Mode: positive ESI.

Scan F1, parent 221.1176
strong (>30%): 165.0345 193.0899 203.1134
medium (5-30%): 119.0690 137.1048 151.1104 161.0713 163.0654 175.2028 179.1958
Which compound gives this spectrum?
Composition C13H17O3+; not identified further. This scan alone may not settle the call. Some main peaks are unassigned, so the spectrum may be mixed. Eluted at 10.2 min.

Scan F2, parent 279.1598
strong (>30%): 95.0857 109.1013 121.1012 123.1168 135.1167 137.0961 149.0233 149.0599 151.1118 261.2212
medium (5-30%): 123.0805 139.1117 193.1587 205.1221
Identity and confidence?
Ion C16H23O4+, likely [M+H]+ of C16H22O4; structure open. (p = 0.73). Eluted at 9.5 min.
Assigned peaks: 205.1221: C13H17O2+; 193.1587: C13H21O+; 151.1118: C10H15O+; 149.0599: C9H9O2+; 149.0233: C8H5O3+; 139.1117: C9H15O+; 137.0961: C9H13O+; 135.1167: C10H15+; 123.1168: C9H15+; 123.0805: C8H11O+; 121.1012: C9H13+; 109.1013: C8H13+; 95.0857: C7H11+
Possible structures for C16H22O4 [M+H]+ (probability): 10% Dibutyl phthalate, CCCCOC(=O)c1ccccc1C(=O)OCCCC; 90% something else

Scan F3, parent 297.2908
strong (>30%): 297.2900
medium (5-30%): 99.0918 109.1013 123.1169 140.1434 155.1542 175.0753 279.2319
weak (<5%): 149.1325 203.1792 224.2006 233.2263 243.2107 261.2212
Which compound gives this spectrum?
Ion C18H37N2O+, likely [M+H]+ of C18H36N2O; structure open. (p = 0.83). Eluted at 10.3 min.
Assigned peaks: 297.2900: precursor; 233.2263: C17H29+; 224.2006: C14H26NO+; 155.1542: C9H19N2+; 149.1325: C11H17+; 140.1434: C9H18N+; 123.1169: C9H15+; 109.1013: C8H13+; 99.0918: C5H11N2+
Possible structures for C18H36N2O [M+H]+ (probability): 16% N-(2,2,6,6-tetramethylpiperidin-4-yl)nonanamide, CCCCCCCCC(=O)NC1CC(C)(C)NC(C)(C)C1; 14% CC1(C)CC(OC2CC(C)(C)NC(C)(C)C2)CC(C)(C)N1; 10% CC1(C)CCCC(C)(C)N1N1C(C)(C)CC(O)CC1(C)C; 60% something else

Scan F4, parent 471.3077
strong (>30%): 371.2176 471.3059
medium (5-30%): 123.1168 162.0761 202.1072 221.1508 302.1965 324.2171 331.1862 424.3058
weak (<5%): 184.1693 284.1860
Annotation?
Tentative composition C24H43N2O7+. (p = 0.78). Eluted at 9.1 min.
Assigned peaks: 471.3059: precursor; 371.2176: C18H31N2O6+; 331.1862: C15H27N2O6+; 324.2171: C18H30NO4+; 302.1965: C15H28NO5+; 284.1860: C15H26NO4+; 221.1508: C9H21N2O4+; 202.1072: C9H16NO4+; 184.1693: C11H22NO+; 162.0761: C6H12NO4+; 123.1168: C9H15+

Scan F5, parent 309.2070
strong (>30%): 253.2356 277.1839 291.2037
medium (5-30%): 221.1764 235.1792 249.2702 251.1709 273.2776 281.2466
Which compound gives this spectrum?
Tentative composition C18H29O4+. This scan alone may not settle the call. Some main peaks are unassigned, so the spectrum may be mixed. Eluted at 8.7 min.

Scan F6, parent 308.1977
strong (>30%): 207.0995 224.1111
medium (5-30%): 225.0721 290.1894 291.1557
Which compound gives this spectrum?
Ion C16H26N3O3+, likely [M+H]+ of C16H25N3O3; structure open. This scan alone may not settle the call. (p = 0.91). Eluted at 10.0 min.
Assigned peaks: 207.0995: C10H13N3O2+•

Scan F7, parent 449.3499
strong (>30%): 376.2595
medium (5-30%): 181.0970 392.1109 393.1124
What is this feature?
Ranked ion formulas (unconfirmed): C25H45N4O3+ 0.12. Eluted at 9.5 min.

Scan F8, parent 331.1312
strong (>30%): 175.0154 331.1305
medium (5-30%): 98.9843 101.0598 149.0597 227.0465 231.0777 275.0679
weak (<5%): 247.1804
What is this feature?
Tentative composition C15H24O6P+. (p = 0.50). Eluted at 9.7 min.
Assigned peaks: 331.1305: precursor; 275.0679: C11H16O6P+; 231.0777: C10H16O4P+; 227.0465: C10H12O4P+; 175.0154: C6H8O4P+; 149.0597: C9H9O2+; 101.0598: C5H9O2+; 98.9843: H4O4P+
Possible structures for C15H23O6P [M+H]+ (probability): 15% CCCCOP(=O)(OCC1(CO)COC1)Oc1ccccc1 (in silico); 85% something else

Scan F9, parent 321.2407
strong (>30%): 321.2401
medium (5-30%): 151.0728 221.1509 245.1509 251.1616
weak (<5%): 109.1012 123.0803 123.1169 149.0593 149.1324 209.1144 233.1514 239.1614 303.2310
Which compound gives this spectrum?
Tentative composition C18H34NaO3+. This spectrum alone may not be enough to confirm it. (p = 0.69). Eluted at 10.4 min.
Assigned peaks: 321.2401: precursor; 303.2310: C18H32NaO2+; 251.1616: C13H24NaO3+; 239.1614: C12H24NaO3+; 233.1514: C13H22NaO2+; 221.1509: C12H22NaO2+; 209.1144: C10H18NaO3+; 151.0728: C7H12NaO2+; 149.1324: C11H17+; 123.1169: C9H15+; 123.0803: C8H11O+; 109.1012: C8H13+

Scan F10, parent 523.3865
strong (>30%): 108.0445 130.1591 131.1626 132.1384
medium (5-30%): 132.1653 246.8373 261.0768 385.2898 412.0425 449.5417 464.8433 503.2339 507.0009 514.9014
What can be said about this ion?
Fragments with one fitting formula: 132.1384 C7H18NO+, 130.1591 C8H20N+. Eluted at 10.1 min.

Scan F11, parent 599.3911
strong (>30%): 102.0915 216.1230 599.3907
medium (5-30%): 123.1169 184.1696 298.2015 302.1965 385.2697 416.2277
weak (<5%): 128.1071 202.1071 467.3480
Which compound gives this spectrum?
Ranked ion formulas (unconfirmed): C31H55N2O9+ 0.12. Fragments with one fitting formula: 123.1169 C9H15+. Eluted at 8.9 min.

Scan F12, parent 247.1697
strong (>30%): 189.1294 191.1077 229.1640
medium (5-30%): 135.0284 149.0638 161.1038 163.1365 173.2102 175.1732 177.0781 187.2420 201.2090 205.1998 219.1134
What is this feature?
Tentative composition C16H23O2+. Some main peaks are unassigned, so the spectrum may be mixed. Eluted at 9.8 min.

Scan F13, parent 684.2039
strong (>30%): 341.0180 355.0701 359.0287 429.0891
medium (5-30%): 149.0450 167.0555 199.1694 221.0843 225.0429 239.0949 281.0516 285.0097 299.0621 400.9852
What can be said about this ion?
Likely siloxane background ion. (p = 0.95). Eluted at 8.6 min.

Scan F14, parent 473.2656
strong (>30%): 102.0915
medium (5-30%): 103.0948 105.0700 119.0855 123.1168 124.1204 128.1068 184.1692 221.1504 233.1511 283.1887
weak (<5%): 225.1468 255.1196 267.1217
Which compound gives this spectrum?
Fragments with one fitting formula: 123.1168 C9H15+, 119.0855 C9H11+, 105.0700 C8H9+. Eluted at 8.5 min.

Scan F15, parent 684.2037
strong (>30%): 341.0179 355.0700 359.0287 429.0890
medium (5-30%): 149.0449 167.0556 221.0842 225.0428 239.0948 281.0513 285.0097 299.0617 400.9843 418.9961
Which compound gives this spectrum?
Likely siloxane background ion. (p = 0.95). Eluted at 9.7 min.

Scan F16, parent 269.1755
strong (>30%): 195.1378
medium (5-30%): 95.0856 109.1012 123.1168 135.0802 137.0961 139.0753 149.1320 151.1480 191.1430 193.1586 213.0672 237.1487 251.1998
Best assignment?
Ion C15H25O4+, likely [M+H]+ of C15H24O4; structure open. (p = 0.88). Eluted at 8.7 min.
Assigned peaks: 237.1487: C14H21O3+; 195.1378: C12H19O2+; 193.1586: C13H21O+; 191.1430: C13H19O+; 151.1480: C11H19+; 149.1320: C11H17+; 139.0753: C8H11O2+; 137.0961: C9H13O+; 135.0802: C9H11O+; 123.1168: C9H15+; 109.1012: C8H13+; 95.0856: C7H11+

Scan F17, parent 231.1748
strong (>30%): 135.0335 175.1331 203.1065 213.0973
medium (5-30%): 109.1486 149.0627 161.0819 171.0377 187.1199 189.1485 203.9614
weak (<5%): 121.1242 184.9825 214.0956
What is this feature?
Composition C16H23O+; not identified further. This scan alone may not settle the call. Some main peaks are unassigned, so the spectrum may be mixed. Eluted at 9.2 min.

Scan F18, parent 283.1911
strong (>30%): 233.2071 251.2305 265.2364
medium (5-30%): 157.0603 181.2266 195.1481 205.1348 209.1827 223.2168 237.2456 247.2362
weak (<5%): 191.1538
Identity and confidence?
Tentative composition C16H27O4+. This scan alone may not settle the call. Some main peaks are unassigned, so the spectrum may be mixed. Eluted at 10.4 min.

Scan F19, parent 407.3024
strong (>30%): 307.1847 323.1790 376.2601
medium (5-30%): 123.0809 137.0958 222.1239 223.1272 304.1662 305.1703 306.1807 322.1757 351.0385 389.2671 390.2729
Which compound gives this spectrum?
Precursor loses CH5N to 376.2601. Eluted at 9.3 min.

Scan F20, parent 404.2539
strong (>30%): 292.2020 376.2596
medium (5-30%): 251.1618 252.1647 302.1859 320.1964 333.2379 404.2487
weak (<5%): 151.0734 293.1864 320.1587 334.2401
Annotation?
Tentative composition C22H34N3O4+. (p = 0.83). Eluted at 9.8 min.
Assigned peaks: 376.2596: C21H34N3O3+; 334.2401: C20H32NO3+; 320.1964: C17H26N3O3+; 320.1587: C16H22N3O4+; 302.1859: C17H24N3O2+; 293.1864: C16H25N2O3+; 292.2020: C16H26N3O2+; 251.1618: C13H21N3O2+•

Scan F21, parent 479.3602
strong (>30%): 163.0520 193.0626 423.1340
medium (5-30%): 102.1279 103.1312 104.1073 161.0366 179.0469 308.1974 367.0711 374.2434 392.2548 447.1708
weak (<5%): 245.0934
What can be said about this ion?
Fragments with one fitting formula: 104.1073 C5H14NO+, 102.1279 C6H16N+. Eluted at 9.7 min.

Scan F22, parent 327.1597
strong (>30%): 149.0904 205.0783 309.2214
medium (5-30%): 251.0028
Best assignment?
Composition C20H23O4+; not identified further. This scan alone may not settle the call. Some main peaks are unassigned, so the spectrum may be mixed. Eluted at 9.3 min.

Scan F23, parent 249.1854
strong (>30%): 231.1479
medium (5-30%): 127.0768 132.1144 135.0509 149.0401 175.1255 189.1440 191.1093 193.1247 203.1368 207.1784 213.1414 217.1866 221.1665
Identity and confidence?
Composition C16H25O2+; not identified further. This scan alone may not settle the call. Some main peaks are unassigned, so the spectrum may be mixed. Eluted at 8.6 min.

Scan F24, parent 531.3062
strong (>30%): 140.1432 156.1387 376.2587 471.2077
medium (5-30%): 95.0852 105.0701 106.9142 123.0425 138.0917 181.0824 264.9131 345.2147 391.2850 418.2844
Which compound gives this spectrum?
Fragments with one fitting formula: 140.1432 C9H18N+, 105.0701 C8H9+, 95.0852 C7H11+. Eluted at 8.9 min.

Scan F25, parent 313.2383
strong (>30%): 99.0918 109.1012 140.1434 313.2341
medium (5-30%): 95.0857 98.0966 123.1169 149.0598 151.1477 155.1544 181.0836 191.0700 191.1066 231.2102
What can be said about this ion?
Tentative composition C18H33O4+. This scan alone may not settle the call. Eluted at 8.9 min.

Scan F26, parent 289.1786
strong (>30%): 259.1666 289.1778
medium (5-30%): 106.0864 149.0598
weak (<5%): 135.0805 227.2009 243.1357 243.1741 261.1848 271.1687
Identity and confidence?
Tentative composition C18H25O3+. This spectrum alone may not be enough to confirm it. Eluted at 9.4 min.

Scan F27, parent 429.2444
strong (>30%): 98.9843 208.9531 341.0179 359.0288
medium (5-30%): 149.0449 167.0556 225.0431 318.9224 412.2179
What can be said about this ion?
Likely siloxane background ion. (p = 0.95). Eluted at 8.9 min.

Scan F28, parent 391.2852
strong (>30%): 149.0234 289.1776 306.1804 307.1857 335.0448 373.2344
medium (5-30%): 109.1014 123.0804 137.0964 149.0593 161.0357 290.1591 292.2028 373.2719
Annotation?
Ion C24H39O4+, likely [M+H]+ of C24H38O4; structure open. Eluted at 9.6 min.

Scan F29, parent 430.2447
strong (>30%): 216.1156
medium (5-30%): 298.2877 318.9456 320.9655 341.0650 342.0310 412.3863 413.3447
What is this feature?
Tentative composition C22H32N5O4+. (p = 0.59). Eluted at 8.5 min.
Assigned peaks: 216.1156: C14H16O2+•

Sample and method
Species: Homo sapiens
Instrument: LTQ Orbitrap Velos
Sample metadata: time: 12 h; treatment: mock infection (control); material: primary lung fibroblasts; method: lipidomics LC-MS/MS, HSST3 column, positive mode
Dataset: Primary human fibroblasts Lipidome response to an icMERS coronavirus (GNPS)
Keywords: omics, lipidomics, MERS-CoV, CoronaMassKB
